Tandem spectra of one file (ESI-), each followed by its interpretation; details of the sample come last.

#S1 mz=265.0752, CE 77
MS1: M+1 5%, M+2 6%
59.0140 : 999 = C2H3O2-, 96.9604 : 726 = HO4S-, 103.8514 : 321
Annotation: Tentative composition C10H17O6S-. (p = 0.85). RT = 752 s

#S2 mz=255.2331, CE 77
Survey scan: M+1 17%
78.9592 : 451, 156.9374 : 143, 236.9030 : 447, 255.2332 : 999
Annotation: Tentative composition C16H31O2-. Much of the strong signal is not assigned to this ion. RT = 750 s

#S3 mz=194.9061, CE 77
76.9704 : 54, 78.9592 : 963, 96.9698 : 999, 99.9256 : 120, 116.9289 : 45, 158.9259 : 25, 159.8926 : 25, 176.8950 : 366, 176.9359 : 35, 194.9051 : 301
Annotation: Likely inorganic or metal-containing ion. (p = 0.80) The spectrum may be mixed. RT = 751 s

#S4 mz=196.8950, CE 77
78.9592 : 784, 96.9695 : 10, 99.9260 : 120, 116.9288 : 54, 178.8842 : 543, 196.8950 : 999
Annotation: Likely inorganic or metal-containing ion. (p = 0.80). RT = 755 s

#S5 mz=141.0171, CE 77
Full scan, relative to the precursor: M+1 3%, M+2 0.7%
59.0139 : 999 = C2H3O2- (loss of C2H3NaO2)
Annotation: Tentative composition C4H6NaO4-. This ion alone may not settle the call. (p = 0.69). RT = 749 s

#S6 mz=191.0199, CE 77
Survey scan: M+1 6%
85.0298 : 348 = C4H5O2-, 87.0089 : 618 = C3H3O3-, 111.0091 : 999 = C5H3O3- (loss of CH4O4), 174.8500 : 66
Annotation: [M-H]- of C6H8O7; a weak lead is Citric acid, O=C(O)CC(O)(CC(=O)O)C(=O)O or something close to it. (p = 0.64). RT = 751 s.
Structure candidates for C6H8O7 [M-H]-, most likely first: 43% Citric acid, O=C(O)CC(O)(CC(=O)O)C(=O)O | 57% none of these

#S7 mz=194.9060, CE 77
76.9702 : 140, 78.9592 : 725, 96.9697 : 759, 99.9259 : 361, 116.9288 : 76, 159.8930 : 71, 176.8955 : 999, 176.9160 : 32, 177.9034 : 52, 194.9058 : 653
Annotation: Likely inorganic or metal-containing ion. (p = 0.80) The spectrum may be mixed. RT = 754 s

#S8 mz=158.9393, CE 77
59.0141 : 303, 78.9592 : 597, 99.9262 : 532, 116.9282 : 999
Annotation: Likely inorganic or metal-containing ion. (p = 0.80). RT = 749 s

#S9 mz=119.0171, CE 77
60.9751 : 121 = CHOS- (loss of C3H6O), 76.9703 : 854 = CHO2S- (loss of C3H6), 101.0068 : 150 = C4H5OS- (loss of H2O), 119.0172 : 999 = precursor
Annotation: Tentative composition C4H7O2S-. (p = 0.51). RT = 750 s

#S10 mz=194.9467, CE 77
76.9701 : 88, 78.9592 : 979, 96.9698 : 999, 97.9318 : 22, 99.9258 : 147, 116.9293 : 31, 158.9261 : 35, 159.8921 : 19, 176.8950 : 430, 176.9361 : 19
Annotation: Likely inorganic or metal-containing ion. (p = 0.80). RT = 751 s

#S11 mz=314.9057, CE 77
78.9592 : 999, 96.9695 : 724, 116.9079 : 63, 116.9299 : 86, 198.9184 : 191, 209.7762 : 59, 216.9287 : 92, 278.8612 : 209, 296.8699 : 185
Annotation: Likely inorganic or metal-containing ion. (p = 0.80). RT = 749 s

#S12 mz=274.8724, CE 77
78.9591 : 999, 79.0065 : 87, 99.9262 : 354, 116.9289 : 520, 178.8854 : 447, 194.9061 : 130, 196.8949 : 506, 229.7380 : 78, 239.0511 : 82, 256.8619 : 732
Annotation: Likely inorganic or metal-containing ion. (p = 0.80). RT = 752 s

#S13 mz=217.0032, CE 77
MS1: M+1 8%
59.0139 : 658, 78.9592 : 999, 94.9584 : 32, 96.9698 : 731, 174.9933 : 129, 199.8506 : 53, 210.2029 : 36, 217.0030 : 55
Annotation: Likely inorganic or metal-containing ion. A better scan would help confirm this. (p = 0.78). RT = 754 s

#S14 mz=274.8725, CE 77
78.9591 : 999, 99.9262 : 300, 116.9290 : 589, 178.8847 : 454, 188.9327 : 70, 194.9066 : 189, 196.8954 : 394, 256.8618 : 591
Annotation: Likely inorganic or metal-containing ion. (p = 0.80). RT = 756 s

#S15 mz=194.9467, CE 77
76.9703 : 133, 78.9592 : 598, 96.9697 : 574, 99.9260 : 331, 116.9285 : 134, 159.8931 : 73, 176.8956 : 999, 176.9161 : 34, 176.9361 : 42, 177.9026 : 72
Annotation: Likely inorganic or metal-containing ion. (p = 0.80) The spectrum may be mixed. RT = 754 s

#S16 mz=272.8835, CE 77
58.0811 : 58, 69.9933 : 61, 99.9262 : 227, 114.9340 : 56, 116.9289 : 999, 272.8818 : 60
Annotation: Likely inorganic or metal-containing ion. (p = 0.65). RT = 753 s

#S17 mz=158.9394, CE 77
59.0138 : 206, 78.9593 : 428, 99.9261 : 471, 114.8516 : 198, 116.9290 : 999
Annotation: Likely inorganic or metal-containing ion. (p = 0.80). RT = 755 s

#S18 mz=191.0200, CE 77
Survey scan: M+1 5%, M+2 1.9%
57.0348 : 126 = C3H5O-, 85.0296 : 304 = C4H5O2-, 87.0089 : 559 = C3H3O3-, 111.0089 : 999 = C5H3O3- (loss of CH4O4), 186.1309 : 42, 191.0202 : 99 = precursor
Annotation: [M-H]- of C6H8O7; best candidate, uncertain: Citric acid, O=C(O)CC(O)(CC(=O)O)C(=O)O. (p = 0.51). RT = 754 s.
Structure candidates for C6H8O7 [M-H]-, most likely first: 51% Citric acid, O=C(O)CC(O)(CC(=O)O)C(=O)O | 49% none of these

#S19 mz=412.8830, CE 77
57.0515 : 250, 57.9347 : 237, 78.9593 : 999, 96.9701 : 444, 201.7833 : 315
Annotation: Likely inorganic or metal-containing ion. (p = 0.65). RT = 753 s

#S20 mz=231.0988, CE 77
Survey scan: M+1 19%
89.9077 : 297, 98.0250 : 323 = C4H4NO2-, 131.0831 : 999 = C5H11N2O2-, 151.0889 : 410
Annotation: [M-H]- of C9H16N2O5; best candidate, uncertain: N2-Succinyl-ornithine, NCCCC(NC(=O)CCC(=O)O)C(=O)O. (p = 0.57). RT = 753 s.
Structure candidates for C9H16N2O5 [M-H]-, most likely first: 57% N2-Succinyl-ornithine, NCCCC(NC(=O)CCC(=O)O)C(=O)O | 43% none of these

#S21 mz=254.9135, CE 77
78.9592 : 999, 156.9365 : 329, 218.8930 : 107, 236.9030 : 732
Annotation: Likely inorganic or metal-containing ion. (p = 0.80) The spectrum may be mixed. RT = 753 s

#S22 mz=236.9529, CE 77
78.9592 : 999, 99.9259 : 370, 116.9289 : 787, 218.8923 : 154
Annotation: Likely inorganic or metal-containing ion. A better scan would help confirm this. (p = 0.78). RT = 753 s

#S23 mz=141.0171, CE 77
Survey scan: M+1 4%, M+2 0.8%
59.0139 : 999 = C2H3O2- (loss of C2H3NaO2)
Annotation: Tentative composition C4H6NaO4-. This ion alone may not settle the call. (p = 0.81). RT = 756 s

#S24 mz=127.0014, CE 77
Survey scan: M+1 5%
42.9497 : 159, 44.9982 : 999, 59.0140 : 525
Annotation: Likely salt cluster ion: C3H4O4Na-. A better scan would help confirm this. (p = 0.95). RT = 752 s

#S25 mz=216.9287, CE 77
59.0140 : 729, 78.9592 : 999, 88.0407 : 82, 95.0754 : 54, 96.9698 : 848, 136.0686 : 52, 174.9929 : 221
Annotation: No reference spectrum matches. No confident formula. The spectrum may be mixed. RT = 756 s

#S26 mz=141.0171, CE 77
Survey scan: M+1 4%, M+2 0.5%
59.0140 : 999 = C2H3O2- (loss of C2H3NaO2)
Annotation: Tentative composition C4H6NaO4-. This ion alone may not settle the call. (p = 0.80). RT = 752 s

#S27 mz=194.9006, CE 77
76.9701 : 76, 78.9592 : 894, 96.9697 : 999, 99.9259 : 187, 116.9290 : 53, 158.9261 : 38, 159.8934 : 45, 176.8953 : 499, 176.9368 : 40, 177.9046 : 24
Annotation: Likely inorganic or metal-containing ion. (p = 0.80) The spectrum may be mixed. RT = 752 s

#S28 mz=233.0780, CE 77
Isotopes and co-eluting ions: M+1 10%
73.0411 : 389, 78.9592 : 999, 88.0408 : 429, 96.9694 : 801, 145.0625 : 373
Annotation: Composition C8H13N2O6-; not identified further. Much of the strong signal is not assigned to this ion. RT = 750 s

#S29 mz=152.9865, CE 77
50.9034 : 109, 71.0138 : 133 = C3H3O2- (loss of H2O3S), 79.9576 : 118, 80.9597 : 139, 80.9653 : 999 = HO3S- (loss of C3H4O2), 152.9865 : 601 = precursor
Annotation: [M-H]- of C3H6O5S; best candidate, uncertain: 3-Sulfopropanoic acid, O=C(O)CCS(=O)(=O)O. (p = 0.57). RT = 750 s.
Structure candidates for C3H6O5S [M-H]-, most likely first: 57% 3-Sulfopropanoic acid, O=C(O)CCS(=O)(=O)O | 5% 3-hydroxy-2-oxopropane-1-sulfonic acid, O=C(CO)CS(=O)(=O)O | 38% none of these

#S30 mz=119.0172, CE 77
59.9677 : 73, 60.9753 : 111 = CHOS- (loss of C3H6O), 65.9981 : 65, 76.9702 : 720 = CHO2S- (loss of C3H6), 101.0061 : 98 = C4H5OS- (loss of H2O), 119.0170 : 999 = precursor
Annotation: Tentative composition C4H7O2S-. (p = 0.51). RT = 753 s

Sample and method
Organism or sample type: Escherichia coli
Instrument: Thermo Orbitrap Exploris 240
Sample metadata: material: bacterial cell pellet; time: 4 h; dose: 4x MIC; strain: clinical isolate
Title: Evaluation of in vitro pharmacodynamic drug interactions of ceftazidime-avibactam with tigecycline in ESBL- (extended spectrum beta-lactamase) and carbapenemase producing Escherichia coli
